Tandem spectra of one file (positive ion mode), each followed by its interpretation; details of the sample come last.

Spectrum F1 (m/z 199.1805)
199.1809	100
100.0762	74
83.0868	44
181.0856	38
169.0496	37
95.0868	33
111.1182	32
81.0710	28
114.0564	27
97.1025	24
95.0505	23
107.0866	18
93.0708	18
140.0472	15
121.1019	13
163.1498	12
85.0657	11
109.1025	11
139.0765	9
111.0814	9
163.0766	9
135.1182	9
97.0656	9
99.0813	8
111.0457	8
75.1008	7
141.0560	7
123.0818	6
Ion formula probably C11H23N2O+. This spectrum alone may not be enough to confirm it. Retention time: 0.1 min.

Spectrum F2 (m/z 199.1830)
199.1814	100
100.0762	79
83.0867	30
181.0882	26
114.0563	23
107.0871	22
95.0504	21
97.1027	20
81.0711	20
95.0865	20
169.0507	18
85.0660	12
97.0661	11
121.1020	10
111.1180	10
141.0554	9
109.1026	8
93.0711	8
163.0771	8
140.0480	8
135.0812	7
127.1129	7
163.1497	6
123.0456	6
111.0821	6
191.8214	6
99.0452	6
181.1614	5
No confident formula. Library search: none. Retention time: 0.2 min.

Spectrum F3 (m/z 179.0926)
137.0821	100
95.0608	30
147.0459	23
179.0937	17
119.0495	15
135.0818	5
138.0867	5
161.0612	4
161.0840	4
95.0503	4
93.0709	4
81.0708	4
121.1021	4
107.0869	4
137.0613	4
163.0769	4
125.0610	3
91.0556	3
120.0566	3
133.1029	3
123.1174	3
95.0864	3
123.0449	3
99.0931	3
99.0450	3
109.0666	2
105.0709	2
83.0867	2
Ion formula probably C8H11N4O+. A better scan would help confirm this. Retention time: 0.4 min.
Fragment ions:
95.0608 C5H7N2+ (C3H4N2O lost)
137.0821 C6H9N4+ (C2H2O lost)
179.0937 precursor

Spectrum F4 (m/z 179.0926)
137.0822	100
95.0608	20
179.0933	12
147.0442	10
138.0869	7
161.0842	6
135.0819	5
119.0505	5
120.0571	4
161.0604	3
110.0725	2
Ion formula probably C8H11N4O+. A better scan would help confirm this. Retention time: 0.2 min.
Fragment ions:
95.0608 C5H7N2+ (C3H4N2O lost)
137.0822 C6H9N4+ (C2H2O lost)
179.0933 precursor

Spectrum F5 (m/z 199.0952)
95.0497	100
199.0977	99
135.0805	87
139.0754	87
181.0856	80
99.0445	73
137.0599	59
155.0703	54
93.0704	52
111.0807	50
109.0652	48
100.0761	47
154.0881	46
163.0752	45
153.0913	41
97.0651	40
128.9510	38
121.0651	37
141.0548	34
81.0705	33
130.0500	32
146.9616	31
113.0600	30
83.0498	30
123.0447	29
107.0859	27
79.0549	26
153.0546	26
Likely formula C10H14O4 ([M+H]+, ion C10H15O4+). Retention time: 0.6 min.
Fragment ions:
79.0549 C6H7+ (C4H8O4 lost)
81.0705 C6H9+ (C4H6O4 lost)
83.0498 C5H7O+ (C5H8O3 lost)
93.0704 C7H9+ (C3H6O4 lost)
95.0497 C6H7O+ (C4H8O3 lost)
97.0651 C6H9O+ (C4H6O3 lost)
99.0445 C5H7O2+ (C5H8O2 lost)
107.0859 C8H11+ (C2H4O4 lost)
109.0652 C7H9O+ (C3H6O3 lost)
111.0807 C7H11O+ (C3H4O3 lost)
113.0600 C6H9O2+ (C4H6O2 lost)
121.0651 C8H9O+ (C2H6O3 lost)
123.0447 C7H7O2+ (C3H8O2 lost)
137.0599 C8H9O2+ (C2H6O2 lost)
139.0754 C8H11O2+ (C2H4O2 lost)
141.0548 C7H9O3+ (C3H6O lost)
153.0546 C8H9O3+ (C2H6O lost)
153.0913 C9H13O2+ (CH2O2 lost)
155.0703 C8H11O3+ (C2H4O lost)
163.0752 C10H11O2+ (2 H2O lost)
181.0856 C10H13O3+ (H2O lost)
199.0977 precursor

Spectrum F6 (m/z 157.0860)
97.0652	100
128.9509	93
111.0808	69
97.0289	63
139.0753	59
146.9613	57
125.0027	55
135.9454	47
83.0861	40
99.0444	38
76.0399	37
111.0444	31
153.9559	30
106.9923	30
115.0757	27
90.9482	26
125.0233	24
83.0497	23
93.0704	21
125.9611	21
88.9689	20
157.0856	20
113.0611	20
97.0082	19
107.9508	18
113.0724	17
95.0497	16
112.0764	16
Likely formula C8H12O3 ([M+H]+, ion C8H13O3+). Retention time: 0.5 min.

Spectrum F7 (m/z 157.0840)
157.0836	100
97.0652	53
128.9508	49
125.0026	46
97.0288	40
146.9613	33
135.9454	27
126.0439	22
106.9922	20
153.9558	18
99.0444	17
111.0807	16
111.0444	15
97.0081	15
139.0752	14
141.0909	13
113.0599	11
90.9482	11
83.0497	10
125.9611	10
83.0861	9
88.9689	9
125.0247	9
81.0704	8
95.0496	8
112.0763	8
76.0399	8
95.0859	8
Ion formula probably C6H14NaO3+. This spectrum alone may not be enough to confirm it. Much of the strong signal is not assigned to this ion. Retention time: 0.6 min.

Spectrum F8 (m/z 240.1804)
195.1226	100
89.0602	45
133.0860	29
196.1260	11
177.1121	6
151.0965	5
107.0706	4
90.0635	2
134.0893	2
Likely 3,6,9,12-Tetraoxatetradecan-1-ol, CCOCCOCCOCCOCCO (C10H22O5, [M+NH4]+). Class: Organooxygen compounds. Retention time: 0.6 min.
Fragment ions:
89.0602 C4H9O2+ (C6H17NO3 lost)
107.0706 C4H11O3+ from *OCCOCCO
151.0965 C6H15O4+ from *OCCOCCOCCO
177.1121 C8H17O4+ (C2H9NO lost)
195.1226 C8H19O5+ (C2H7N lost)
Candidates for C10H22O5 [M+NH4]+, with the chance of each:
3,6,9,12-Tetraoxatetradecan-1-ol, CCOCCOCCOCCOCCO: 73%
not listed: 27%

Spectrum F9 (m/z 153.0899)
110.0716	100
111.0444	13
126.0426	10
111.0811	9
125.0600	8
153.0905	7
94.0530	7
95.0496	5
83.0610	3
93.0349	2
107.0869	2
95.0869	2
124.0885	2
Likely formula C9H12O2 ([M+H]+, ion C9H13O2+). Retention time: 0.2 min.

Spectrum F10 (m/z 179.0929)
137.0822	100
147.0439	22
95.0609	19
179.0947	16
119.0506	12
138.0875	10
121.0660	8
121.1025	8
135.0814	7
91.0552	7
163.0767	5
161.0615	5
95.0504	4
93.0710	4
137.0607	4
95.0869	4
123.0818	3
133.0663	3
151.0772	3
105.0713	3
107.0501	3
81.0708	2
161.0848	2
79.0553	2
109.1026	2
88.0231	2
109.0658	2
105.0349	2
Ion formula probably C8H11N4O+. A better scan would help confirm this. Retention time: 0.3 min.
Fragment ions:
95.0609 C5H7N2+ (C3H4N2O lost)
137.0822 C6H9N4+ (C2H2O lost)
179.0947 precursor

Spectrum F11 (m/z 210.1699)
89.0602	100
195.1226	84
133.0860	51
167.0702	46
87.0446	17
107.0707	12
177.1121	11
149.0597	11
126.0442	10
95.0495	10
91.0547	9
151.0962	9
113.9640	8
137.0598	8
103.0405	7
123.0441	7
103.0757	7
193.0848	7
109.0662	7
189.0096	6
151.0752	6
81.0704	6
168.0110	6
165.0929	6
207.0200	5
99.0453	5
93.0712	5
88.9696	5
Ion formula probably C9H24NO4+. Retention time: 0.6 min.
Fragment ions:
81.0704 C6H9+ (C3H15NO4 lost)
87.0446 C4H7O2+ (C5H17NO2 lost)
89.0602 C4H9O2+ (C5H15NO2 lost)
91.0547 C7H7+ (C2H17NO4 lost)
95.0495 C6H7O+ (C3H17NO3 lost)
103.0757 C5H11O2+ (C4H13NO2 lost)
107.0707 C4H11O3+ (C5H13NO lost)
133.0860 C6H13O3+ (C3H11NO lost)
151.0962 C6H15O4+ (C3H9N lost)

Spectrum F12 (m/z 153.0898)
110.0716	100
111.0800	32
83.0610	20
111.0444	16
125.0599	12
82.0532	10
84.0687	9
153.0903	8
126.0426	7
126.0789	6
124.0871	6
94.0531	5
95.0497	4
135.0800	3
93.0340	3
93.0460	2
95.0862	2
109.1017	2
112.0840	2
Likely formula C9H12O2 ([M+H]+, ion C9H13O2+). Retention time: 0.1 min.

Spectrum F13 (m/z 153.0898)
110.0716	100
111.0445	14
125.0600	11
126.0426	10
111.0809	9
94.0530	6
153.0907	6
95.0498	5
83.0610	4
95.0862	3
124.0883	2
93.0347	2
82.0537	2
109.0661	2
Likely formula C9H12O2 ([M+H]+, ion C9H13O2+). Retention time: 0.3 min.

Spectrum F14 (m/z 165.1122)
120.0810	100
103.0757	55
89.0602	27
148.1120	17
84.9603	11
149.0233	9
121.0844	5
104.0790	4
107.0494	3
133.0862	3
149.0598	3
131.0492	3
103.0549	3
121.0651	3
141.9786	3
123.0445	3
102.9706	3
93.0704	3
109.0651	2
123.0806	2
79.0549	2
Fragments with one fitting formula: 120.0810 C8H10N+, 103.0757 C5H11O2+, 89.0602 C4H9O2+. Commonly read as 120.0810 (phenylalanine immonium), 89.0602 (polyethylene glycol unit), though other structures fit. No confident formula. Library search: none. Retention time: 0.7 min.

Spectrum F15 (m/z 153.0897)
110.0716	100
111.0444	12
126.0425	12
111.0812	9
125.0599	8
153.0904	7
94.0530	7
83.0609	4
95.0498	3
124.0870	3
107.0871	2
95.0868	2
Likely formula C9H12O2 ([M+H]+, ion C9H13O2+). Retention time: 0.4 min.

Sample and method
Source given for the study: environmental samples
Acquired on: Q Exactive
Preparation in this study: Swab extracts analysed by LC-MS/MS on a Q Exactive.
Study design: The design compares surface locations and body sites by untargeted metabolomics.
Area: Driver
Material: car surface swab
Data set: MS Human habitat Group 3
